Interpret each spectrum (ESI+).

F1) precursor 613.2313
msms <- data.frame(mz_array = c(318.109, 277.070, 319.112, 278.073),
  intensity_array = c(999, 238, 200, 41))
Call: Candidate ion formulas, none certain: C25H41O17+ 0.30. Eluted at 5.7 min.

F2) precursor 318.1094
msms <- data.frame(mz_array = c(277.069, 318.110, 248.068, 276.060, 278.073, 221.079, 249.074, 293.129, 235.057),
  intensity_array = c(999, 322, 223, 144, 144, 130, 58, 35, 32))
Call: Ion C18H17NNaO3+, likely [M+Na]+ of C18H17NO3; structure open. Another ion of the same compound would help confirm this. Confidence 0.89. Eluted at 5.7 min.
Peaks: 276.060 C15H11NNaO3+ (loss of C3H6) | 318.110 C18H17NNaO3+ (precursor)

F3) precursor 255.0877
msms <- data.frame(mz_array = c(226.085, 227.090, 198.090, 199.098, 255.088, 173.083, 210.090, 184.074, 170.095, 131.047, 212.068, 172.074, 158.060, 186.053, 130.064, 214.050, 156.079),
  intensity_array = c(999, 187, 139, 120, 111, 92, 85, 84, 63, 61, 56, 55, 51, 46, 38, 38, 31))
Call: Reads as calcium adduct ion (CaC9H17N3O3+). Confidence 0.66. Eluted at 5.7 min.

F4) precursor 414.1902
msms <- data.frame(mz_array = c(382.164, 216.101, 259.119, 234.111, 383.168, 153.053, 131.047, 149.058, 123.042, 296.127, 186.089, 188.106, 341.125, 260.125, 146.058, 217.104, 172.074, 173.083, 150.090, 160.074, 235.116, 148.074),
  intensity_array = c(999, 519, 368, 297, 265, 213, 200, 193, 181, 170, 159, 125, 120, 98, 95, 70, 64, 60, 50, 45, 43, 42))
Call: Ion C23H28NO6+, likely [M+H]+ of C23H27NO6; structure open. Confidence 0.83. Eluted at 5.7 min.
Peaks: 146.058 C9H8NO+ | 148.074 C9H10NO+ | 149.058 C9H9O2+ | 150.090 C9H12NO+ | 153.053 C8H9O3+ | 160.074 C10H10NO+ | 172.074 C11H10NO+ | 186.089 C12H12NO+ | 188.106 C12H14NO+ | 216.101 C13H14NO2+ | 234.111 C13H16NO3+ | 296.127 C18H18NO3+ | 382.164 C22H24NO5+ (loss of CH4O)

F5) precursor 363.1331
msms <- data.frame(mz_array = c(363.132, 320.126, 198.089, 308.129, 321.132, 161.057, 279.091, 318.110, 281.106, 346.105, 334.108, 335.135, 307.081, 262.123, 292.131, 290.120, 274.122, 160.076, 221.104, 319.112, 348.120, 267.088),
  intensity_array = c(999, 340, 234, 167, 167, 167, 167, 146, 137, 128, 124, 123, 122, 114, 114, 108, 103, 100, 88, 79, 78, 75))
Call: Ion formula probably C19H20N2NaO4+. Another ion of the same compound would help confirm this. Confidence 0.55. Eluted at 5.8 min.
Peaks: 262.123 C18H16NO+ | 274.122 C19H16NO+ (loss of H4NNaO3) | 318.110 C18H17NNaO3+ (loss of CH3NO) | 335.135 C18H20N2NaO3+ (loss of CO) | 346.105 C19H17NNaO4+ (loss of NH3) | 363.132 C19H20N2NaO4+ (precursor)

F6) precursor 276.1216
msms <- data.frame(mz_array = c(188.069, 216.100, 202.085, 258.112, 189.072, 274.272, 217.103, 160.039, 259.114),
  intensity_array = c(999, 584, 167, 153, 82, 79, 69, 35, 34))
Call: [M+H]+ of C15H17NO4; best candidate, uncertain: Dubinidine, COc1c2c(nc3ccccc13)OC(C(C)(O)CO)C2. Class: Quinolines and derivatives. Confidence 0.58. Eluted at 5.8 min.
Peaks: 188.069 C11H10NO2+ (loss of C4H8O2) | 202.085 C12H12NO2+ (loss of C3H6O2) | 216.100 C13H14NO2+ (loss of C2H4O2) | 258.112 C15H16NO3+ (loss of H2O)
Chance of each structure for C15H17NO4 [M+H]+: Dubinidine, COc1c2c(nc3ccccc13)OC(C(C)(O)CO)C2 0.58 | other 0.42

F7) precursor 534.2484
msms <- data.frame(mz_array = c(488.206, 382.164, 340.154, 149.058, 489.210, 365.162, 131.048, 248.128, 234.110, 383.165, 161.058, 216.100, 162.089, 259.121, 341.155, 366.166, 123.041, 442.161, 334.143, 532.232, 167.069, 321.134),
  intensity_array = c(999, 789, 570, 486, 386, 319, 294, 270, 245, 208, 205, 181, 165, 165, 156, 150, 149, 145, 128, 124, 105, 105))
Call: Ion formula probably C31H36NO7+. Confidence 0.53. Eluted at 5.9 min.
Peaks: 149.058 C9H9O2+ | 161.058 C10H9O2+ | 162.089 C10H12NO+ | 167.069 C9H11O3+ | 216.100 C13H14NO2+ | 234.110 C13H16NO3+ | 248.128 C14H18NO3+ | 334.143 C21H20NO3+ | 340.154 C20H22NO4+ | 382.164 C22H24NO5+ | 488.206 C29H30NO6+ (loss of C2H6O)

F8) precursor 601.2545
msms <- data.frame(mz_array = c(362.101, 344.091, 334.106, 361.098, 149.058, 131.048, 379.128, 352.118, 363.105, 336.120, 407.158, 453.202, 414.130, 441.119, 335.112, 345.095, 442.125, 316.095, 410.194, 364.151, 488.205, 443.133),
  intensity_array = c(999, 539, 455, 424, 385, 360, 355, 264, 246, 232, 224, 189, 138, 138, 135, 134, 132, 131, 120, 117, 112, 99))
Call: Ion C28H43Cl2N4O6+, likely [M+H]+ of C28H42Cl2N4O6; structure open. Confidence 0.75. Eluted at 5.9 min.
Peaks: 344.091 C15H20Cl2N3O2+ | 361.098 C11H23Cl2N4O5+ | 414.130 C19H26Cl2N3O3+ | 441.119 C22H27Cl2O5+ | 443.133 C22H29Cl2O5+ | 488.205 C23H36Cl2N3O4+
Chance of each structure for C28H42Cl2N4O6 [M+H]+: C=CCNC(=O)C(=O)C(CCC)NC(=O)C1C2C(CN1C(=O)C(NC(=O)OC(C)(C)C)C1CCCCC1)C2(Cl)Cl 0.38 | other 0.62

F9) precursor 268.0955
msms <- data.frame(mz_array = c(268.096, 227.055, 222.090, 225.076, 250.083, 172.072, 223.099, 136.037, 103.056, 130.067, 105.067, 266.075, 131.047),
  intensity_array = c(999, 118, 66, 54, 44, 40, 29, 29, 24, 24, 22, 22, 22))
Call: Candidate ion formulas, none certain: C8H18N3O5S+ 0.25. Precursor loses H2O to 250.083, CH2O2 to 222.090. Eluted at 5.9 min.

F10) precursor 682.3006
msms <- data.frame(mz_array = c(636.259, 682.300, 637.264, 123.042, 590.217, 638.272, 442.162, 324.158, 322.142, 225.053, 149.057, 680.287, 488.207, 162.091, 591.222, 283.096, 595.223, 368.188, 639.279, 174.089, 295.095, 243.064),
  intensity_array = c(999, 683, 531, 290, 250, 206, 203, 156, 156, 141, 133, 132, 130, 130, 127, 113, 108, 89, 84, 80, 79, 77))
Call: Candidate ion formulas, none certain: C28H48N3O16+ 0.14; C40H44NO9+ 0.09. Precursor loses C2H6O to 636.259. Eluted at 5.9 min.

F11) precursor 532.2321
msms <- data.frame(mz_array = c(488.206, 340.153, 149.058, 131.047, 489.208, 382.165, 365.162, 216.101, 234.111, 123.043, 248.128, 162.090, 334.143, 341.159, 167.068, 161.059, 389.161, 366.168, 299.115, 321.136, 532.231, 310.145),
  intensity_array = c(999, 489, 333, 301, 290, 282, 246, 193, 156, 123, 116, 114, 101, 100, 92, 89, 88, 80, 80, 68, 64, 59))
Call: Candidate ion formulas, none certain: C31H34NO7+ 0.13; C19H38N3O14+ 0.09. Eluted at 6.0 min.

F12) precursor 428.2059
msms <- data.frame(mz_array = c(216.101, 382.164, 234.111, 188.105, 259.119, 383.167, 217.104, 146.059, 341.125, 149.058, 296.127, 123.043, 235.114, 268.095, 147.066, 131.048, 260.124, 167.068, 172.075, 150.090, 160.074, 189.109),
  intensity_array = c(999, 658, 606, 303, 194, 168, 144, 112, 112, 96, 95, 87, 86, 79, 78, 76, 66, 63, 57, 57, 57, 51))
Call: Ion C24H30NO6+, likely [M+H]+ of C24H29NO6; structure open. Confidence 0.79. Eluted at 6.0 min.
Peaks: 146.059 C9H8NO+ | 149.058 C9H9O2+ | 150.090 C9H12NO+ | 160.074 C10H10NO+ | 167.068 C9H11O3+ | 172.075 C11H10NO+ | 188.105 C12H14NO+ | 216.101 C13H14NO2+ | 234.111 C13H16NO3+ | 268.095 C16H14NO3+ | 296.127 C18H18NO3+ | 382.164 C22H24NO5+ (loss of C2H6O)

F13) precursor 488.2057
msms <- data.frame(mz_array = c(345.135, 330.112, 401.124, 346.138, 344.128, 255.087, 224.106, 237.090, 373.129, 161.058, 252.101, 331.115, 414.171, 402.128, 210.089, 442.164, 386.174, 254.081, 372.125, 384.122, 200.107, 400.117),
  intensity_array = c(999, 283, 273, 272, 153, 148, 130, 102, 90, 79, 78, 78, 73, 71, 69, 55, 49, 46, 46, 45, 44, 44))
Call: Ion formula probably C29H30NO6+. Confidence 0.63. Eluted at 6.0 min.
Peaks: 161.058 C10H9O2+ | 200.107 C13H14NO+ | 210.089 C14H12NO+ | 224.106 C15H14NO+ | 237.090 C16H13O2+ | 252.101 C16H14NO2+ | 254.081 C15H12NO3+ | 330.112 C21H16NO3+ | 344.128 C22H18NO3+ | 384.122 C24H18NO4+ | 386.174 C25H24NO3+ | 400.117 C24H18NO5+ (loss of C5H12O) | 442.164 C27H24NO5+ (loss of C2H6O)

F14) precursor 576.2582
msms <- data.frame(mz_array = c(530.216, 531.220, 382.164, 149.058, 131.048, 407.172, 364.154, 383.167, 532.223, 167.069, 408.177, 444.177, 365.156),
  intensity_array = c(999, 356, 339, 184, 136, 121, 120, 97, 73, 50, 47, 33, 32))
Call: Candidate ion formulas, none certain: C33H38NO8+ 0.14. Precursor loses C2H6O to 530.216. Eluted at 6.0 min.

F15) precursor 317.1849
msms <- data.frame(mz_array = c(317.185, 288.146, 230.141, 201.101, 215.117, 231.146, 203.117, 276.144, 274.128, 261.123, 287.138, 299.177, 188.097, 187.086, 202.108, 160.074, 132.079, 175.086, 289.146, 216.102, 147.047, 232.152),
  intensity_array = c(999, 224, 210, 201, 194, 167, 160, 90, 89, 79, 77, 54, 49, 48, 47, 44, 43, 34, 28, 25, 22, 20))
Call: Ion C18H25N2O3+, likely [M+H]+ of C18H24N2O3; structure open. Confidence 0.77. Eluted at 6.1 min.
Peaks: 132.079 C9H10N+ | 160.074 C10H10NO+ | 175.086 C10H11N2O+ | 187.086 C11H11N2O+ | 201.101 C12H13N2O+ | 203.117 C12H15N2O+ | 215.117 C13H15N2O+ | 216.102 C13H14NO2+ | 231.146 C14H19N2O+ (loss of C4H6O2) | 261.123 C14H17N2O3+ (loss of C4H8) | 287.138 C16H19N2O3+ (loss of C2H6) | 317.185 C18H25N2O3+ (precursor)

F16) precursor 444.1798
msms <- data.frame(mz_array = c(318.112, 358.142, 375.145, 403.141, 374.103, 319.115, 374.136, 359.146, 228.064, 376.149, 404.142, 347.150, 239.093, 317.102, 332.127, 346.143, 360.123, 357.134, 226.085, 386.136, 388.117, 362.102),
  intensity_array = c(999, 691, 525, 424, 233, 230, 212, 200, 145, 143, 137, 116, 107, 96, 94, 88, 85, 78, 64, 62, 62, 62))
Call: Candidate ion formulas, none certain: C27H26NO5+ 0.28. Eluted at 6.1 min.

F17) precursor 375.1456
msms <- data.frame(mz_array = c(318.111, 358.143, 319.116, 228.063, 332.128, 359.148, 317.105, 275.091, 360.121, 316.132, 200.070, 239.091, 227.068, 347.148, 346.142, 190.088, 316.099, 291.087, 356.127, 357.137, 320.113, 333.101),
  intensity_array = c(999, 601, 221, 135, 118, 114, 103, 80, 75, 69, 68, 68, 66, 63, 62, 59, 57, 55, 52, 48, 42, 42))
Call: Candidate ion formulas, none certain: C19H24N2O4P+ 0.36; C18H23N4O3S+ 0.30. Eluted at 6.1 min.

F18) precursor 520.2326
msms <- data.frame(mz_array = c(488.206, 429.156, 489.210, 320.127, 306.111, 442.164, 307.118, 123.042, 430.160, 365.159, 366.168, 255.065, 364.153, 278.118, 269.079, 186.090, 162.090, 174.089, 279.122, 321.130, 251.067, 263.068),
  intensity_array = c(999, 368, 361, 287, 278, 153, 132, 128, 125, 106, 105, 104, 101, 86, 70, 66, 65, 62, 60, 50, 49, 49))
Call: Candidate ion formulas, none certain: C27H38NO7S+ 0.13. Precursor loses CH4O to 488.206. Eluted at 6.1 min.

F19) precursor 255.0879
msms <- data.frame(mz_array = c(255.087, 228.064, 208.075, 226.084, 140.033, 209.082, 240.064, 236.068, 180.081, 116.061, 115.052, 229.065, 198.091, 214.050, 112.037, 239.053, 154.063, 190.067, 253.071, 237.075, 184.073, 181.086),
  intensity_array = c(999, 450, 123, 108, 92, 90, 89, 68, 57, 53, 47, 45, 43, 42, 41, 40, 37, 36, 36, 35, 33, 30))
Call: Candidate ion formulas, none certain: C12H16ClN2O2+ 0.53; C11H16N2O3P+ 0.11. Top candidate: [M+H]+ of C12H15ClN2O2. Assuming C12H16ClN2O2+: fragment formulas: 239.053 C11H12ClN2O2+, 237.075 C12H14ClN2O+, 209.082 C11H14ClN2+, 154.063 C11H8N+, 115.052 C9H7+, 112.037 C5H6NO2+. Precursor loses CH2O2 to 209.082. Eluted at 6.2 min.

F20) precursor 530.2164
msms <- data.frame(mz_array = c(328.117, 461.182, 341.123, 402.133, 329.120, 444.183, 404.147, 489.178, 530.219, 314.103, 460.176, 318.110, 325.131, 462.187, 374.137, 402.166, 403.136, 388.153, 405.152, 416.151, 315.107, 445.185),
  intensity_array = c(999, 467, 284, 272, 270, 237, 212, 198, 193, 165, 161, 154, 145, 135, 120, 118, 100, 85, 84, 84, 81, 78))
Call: Candidate ion formulas, none certain: C24H36NO12+ 0.08. Eluted at 6.2 min.

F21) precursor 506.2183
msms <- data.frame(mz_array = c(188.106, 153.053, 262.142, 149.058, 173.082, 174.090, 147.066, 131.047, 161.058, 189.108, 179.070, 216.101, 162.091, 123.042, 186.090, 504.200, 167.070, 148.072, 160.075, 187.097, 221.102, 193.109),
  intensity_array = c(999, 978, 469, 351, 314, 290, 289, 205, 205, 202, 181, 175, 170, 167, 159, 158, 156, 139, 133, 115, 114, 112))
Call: Candidate ion formulas, none certain: C22H36NO12+ 0.26; C29H32NO7+ 0.09. Eluted at 6.2 min.

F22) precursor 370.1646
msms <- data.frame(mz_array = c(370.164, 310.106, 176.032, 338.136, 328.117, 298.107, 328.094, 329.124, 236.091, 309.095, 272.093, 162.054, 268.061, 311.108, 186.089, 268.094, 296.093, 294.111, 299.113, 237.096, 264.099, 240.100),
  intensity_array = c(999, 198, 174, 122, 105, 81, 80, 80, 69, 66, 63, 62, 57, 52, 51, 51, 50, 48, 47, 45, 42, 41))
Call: Candidate ion formulas, none certain: C18H28NO5S+ 0.13. Precursor loses CH4O to 338.136, C3H6 to 328.117. Eluted at 6.3 min.

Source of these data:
Source given for the study: food metagenome
Acquired on: maXis
Extract: ethanol
Method: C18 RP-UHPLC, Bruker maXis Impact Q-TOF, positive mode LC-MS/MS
Material: food and beverage
Study: Global Foodomics dataset 3500
Keywords: food
Repository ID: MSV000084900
